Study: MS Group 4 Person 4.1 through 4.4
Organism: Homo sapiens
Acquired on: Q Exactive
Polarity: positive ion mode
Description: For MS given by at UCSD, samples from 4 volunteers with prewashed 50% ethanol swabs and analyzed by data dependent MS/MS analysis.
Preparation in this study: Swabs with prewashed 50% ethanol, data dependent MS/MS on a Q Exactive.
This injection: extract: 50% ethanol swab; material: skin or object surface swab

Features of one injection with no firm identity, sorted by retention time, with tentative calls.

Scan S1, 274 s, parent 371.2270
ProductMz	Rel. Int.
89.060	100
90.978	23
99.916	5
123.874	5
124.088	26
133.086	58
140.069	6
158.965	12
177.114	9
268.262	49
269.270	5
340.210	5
Low-mass fragments fit 133.086 C6H13O3+, 89.060 C4H9O2+. Possible markers: 133.086 (polyethylene glycol unit), 89.060 (polyethylene glycol unit). No confident formula. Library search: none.

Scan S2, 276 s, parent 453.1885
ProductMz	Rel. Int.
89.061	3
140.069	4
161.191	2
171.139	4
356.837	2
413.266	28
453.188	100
The ion is C24H30NaO7+. This ion alone may not settle the call.

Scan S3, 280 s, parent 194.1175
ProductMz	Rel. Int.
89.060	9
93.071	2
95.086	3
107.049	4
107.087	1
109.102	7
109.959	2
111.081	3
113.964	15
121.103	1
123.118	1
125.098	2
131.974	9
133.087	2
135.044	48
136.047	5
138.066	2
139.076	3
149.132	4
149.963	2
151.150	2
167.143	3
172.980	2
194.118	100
The ion is C11H16NO2+. A better scan would help confirm this.
Annotated peaks: 95.086 C7H11+ (C4H5NO2 lost); 107.049 C7H7O+ (C4H9NO lost); 109.102 C8H13+ (C3H3NO2 lost); 111.081 C7H11O+ (C4H5NO lost); 135.044 C8H7O2+ (C3H9N lost); 139.076 C8H11O2+ (C3H5N lost); 194.118 C11H16NO2+ precursor

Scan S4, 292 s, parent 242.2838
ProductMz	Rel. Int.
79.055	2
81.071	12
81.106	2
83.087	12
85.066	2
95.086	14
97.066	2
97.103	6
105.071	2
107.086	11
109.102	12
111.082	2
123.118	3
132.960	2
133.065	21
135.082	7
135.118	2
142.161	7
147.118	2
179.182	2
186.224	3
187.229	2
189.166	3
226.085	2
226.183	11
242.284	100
Best ion formula, uncertain: C16H36N+. A better scan would help confirm this.

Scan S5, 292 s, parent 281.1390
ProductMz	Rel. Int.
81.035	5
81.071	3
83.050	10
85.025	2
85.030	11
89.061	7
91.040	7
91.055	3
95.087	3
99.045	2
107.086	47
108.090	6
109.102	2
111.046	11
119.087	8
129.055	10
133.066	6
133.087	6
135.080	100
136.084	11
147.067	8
Best ion formula, uncertain: C15H21O5+. A better scan would help confirm this.
Possible structures for C15H20O5 [M+H]+ (probability): Phaseic acid, CC(C=CC1(O)C2(C)COC1(C)CC(=O)C2)=CC(=O)O, p=0.25; CC(C=CC(=O)O)C(=O)C1(C)CCC2C(C)C(=O)OC21, p=0.03; something else, p=0.72
Annotated peaks: 83.050 C5H7O+ (C10H14O4 lost); 107.086 C8H11+ (C7H10O5 lost); 119.087 C9H11+ (C6H10O5 lost); 129.055 C6H9O3+ (C9H12O2 lost); 135.080 C9H11O+ (C6H10O4 lost)

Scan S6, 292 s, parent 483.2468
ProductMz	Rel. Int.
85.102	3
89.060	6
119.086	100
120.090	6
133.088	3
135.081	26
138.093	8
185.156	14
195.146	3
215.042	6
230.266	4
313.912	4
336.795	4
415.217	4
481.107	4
Low-mass fragments fit 119.086 C9H11+, 89.060 C4H9O2+. No confident formula. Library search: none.

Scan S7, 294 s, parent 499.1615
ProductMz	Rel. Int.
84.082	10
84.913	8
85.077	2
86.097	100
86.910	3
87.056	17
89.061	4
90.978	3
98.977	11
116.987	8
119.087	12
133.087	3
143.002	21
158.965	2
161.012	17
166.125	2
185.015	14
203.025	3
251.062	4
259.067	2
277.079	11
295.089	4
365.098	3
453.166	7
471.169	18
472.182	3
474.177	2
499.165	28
Precursor loses CO to 471.169. Low-mass fragments fit 87.056 C3H7N2O+, 86.097 C5H12N+. Possible markers: 86.097 (leucine or isoleucine immonium). No confident formula. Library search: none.

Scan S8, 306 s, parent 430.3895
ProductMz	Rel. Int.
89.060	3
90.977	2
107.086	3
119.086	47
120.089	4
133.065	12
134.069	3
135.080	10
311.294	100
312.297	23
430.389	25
Likely formula C25H52NO4 ([M]+, ion C25H52NO4+).
Possible structures (probability): bis(2-hydroxyethyl)-methyl-(2-octadecanoyloxyethyl)azanium, CCCCCCCCCCCCCCCCCC(=O)OCC[N+](C)(CCO)CCO as [M]+, p=0.59; 2-(2-prop-2-enoxyethoxy)ethyl octadecanoate, C=CCOCCOCCOC(=O)CCCCCCCCCCCCCCCCC as [M+NH4]+, p=0.04; 2-[2-[2-(methylamino)ethoxy]ethoxy]ethyl octadecanoate, CCCCCCCCCCCCCCCCCC(=O)OCCOCCOCCNC as [M+H]+, p=0.03; something else, p=0.34
Annotated peaks: 119.086 C9H11+; 133.065 C9H9O+; 135.080 C9H11O+; 311.294 C20H39O2+ (C5H13NO2 lost); 430.389 C25H52NO4+ precursor
